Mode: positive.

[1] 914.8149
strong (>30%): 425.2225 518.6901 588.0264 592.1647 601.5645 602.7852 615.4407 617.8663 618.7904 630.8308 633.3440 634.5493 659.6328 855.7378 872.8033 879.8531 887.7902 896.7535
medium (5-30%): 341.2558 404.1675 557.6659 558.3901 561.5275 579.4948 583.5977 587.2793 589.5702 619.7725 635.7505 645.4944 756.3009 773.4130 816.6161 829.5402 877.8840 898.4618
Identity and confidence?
Best ion formula, uncertain: C58H108NO6+. tR 4226 s.

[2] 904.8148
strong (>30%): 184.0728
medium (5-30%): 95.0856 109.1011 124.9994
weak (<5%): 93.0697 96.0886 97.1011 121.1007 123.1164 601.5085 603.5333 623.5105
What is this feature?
Small ions: 109.1011 C8H13+, 95.0856 C7H11+. tR 4226 s.

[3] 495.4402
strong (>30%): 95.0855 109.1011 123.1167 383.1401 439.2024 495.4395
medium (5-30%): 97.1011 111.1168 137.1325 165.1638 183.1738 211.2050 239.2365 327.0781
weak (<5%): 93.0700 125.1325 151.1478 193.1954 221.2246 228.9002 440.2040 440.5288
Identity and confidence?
Best ion formula, uncertain: C31H59O4+. tR 4227 s.
Annotated peaks: 495.4395 = C31H59O4+ (precursor) | 239.2365 = C16H31O+ | 211.2050 = C14H27O+ | 183.1738 = C12H23O+ | 165.1638 = C12H21+ | 151.1478 = C11H19+ | 137.1325 = C10H17+ | 123.1167 = C9H15+ | 111.1168 = C8H15+ | 109.1011 = C8H13+ | 97.1011 = C7H13+ | 95.0855 = C7H11+

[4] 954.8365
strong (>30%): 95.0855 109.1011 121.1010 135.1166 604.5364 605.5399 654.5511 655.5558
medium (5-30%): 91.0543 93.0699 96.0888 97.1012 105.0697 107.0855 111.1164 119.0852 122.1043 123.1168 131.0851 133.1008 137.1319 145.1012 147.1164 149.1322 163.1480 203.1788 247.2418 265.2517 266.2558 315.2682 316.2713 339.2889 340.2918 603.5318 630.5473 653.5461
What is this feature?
The ion is C61H110NO6+. Class: Glycerolipids. What was isolated is the M+2 isotope of that ion. tR 4228 s.

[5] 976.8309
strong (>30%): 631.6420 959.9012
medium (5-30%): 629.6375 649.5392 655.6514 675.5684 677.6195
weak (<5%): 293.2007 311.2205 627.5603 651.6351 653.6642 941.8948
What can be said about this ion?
Best ion formula, uncertain: C63H110NO6+. A better scan would help confirm this. tR 4230 s.

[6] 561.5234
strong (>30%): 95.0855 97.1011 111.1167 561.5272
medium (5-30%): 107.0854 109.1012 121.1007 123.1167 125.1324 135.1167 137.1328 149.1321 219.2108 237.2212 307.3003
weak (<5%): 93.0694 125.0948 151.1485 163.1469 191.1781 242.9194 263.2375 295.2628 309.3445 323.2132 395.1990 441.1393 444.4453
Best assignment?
Tentative formulas, best first: C37H69O3+, score 0.85. Under C37H69O3+: fragment formulas: 307.3003 C21H39O+, 295.2628 C19H35O2+, 263.2375 C18H31O+, 237.2212 C16H29O+, 219.2108 C16H27+, 151.1485 C11H19+, 149.1321 C11H17+, 137.1328 C10H17+, 135.1167 C10H15+, 125.1324 C9H17+, 123.1167 C9H15+, 121.1007 C9H13+, 111.1167 C8H15+, 109.1012 C8H13+, 107.0854 C8H11+, 97.1011 C7H13+, 95.0855 C7H11+, 93.0694 C7H9+. tR 4232 s.

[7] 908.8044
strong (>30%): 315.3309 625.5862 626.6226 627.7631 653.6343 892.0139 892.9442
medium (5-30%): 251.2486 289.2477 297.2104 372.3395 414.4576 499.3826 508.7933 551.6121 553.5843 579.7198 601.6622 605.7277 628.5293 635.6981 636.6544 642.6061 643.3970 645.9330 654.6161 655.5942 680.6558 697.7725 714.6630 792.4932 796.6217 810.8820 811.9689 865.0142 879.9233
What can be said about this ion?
Best ion formula, uncertain: C59H106NO5+. A better scan would help confirm this. tR 4233 s.

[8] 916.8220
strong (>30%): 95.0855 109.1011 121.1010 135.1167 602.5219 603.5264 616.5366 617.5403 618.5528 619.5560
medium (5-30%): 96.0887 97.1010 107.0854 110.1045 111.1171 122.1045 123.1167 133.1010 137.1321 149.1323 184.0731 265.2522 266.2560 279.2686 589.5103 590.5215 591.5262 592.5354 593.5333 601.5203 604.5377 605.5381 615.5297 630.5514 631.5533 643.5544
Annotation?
Best ion formula, uncertain: C58H108NO6+. What was isolated is the M+2 isotope of that ion. tR 4233 s.

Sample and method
Organism or sample type: Homo sapiens
Acquired on: LTQ Orbitrap Velos
Run details: method: lipidomics LC-MS/MS, positive mode, C18 column, LTQ Orbitrap Velos; strain: Calu-3; material: cultured lung cells, lipid extract; time: 36 h; treatment: pandemic H1N1 influenza virus (Cal04); extract: MPLEx chloroform/methanol, organic phase (lipids)
Project: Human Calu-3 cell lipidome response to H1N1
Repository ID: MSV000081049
